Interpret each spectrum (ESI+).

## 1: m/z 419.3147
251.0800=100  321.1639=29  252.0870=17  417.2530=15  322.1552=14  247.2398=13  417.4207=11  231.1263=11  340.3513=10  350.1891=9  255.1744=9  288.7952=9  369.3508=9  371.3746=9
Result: Tentative composition C26H43O4+. This scan alone may not settle the call. Some main peaks are unassigned, so the spectrum may be mixed. tR 9.8 min.

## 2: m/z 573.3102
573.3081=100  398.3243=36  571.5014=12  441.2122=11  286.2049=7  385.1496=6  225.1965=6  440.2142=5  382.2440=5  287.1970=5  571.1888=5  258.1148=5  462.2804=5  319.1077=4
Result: Composition C34H47NaO4P+; not identified further. Another ion of the same compound would help confirm this. tR 10.0 min.

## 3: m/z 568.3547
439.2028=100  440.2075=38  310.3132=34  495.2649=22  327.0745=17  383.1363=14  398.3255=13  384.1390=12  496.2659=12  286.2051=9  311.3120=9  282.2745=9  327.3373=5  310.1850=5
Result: C34H51NO4P+; most likely C34H47O4P as [M+NH4]+. No structure assigned. tR 10.0 min.

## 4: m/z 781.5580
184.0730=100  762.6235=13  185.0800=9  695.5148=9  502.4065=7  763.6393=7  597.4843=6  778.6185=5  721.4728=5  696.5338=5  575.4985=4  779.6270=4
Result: A weak lead: PC 36:5, C44H78NO8P, [M+H]+. The selected precursor is its M+1 isotope peak. tR 10.7 min.

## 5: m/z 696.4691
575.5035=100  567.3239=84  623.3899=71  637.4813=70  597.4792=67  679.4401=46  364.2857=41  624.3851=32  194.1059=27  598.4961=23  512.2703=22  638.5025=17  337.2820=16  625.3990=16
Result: Tentative composition C40H68NNaO5P+. This scan alone may not settle the call. tR 10.7 min.

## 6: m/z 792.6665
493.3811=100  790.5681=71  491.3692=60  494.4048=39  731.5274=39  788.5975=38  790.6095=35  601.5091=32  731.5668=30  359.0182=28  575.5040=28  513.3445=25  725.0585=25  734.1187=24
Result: No formula scored well. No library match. tR 11.0 min.

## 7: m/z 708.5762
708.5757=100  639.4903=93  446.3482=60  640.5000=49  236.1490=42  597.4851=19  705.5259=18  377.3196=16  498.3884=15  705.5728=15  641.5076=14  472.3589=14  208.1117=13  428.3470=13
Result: Tentative composition C42H78NO7+. tR 11.1 min.

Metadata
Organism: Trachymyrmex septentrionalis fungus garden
MS platform: maXis
Extract: dichloromethane/methanol
Material: fungus garden
Method: C18 reversed phase, ESI, maXis Q-TOF
Study: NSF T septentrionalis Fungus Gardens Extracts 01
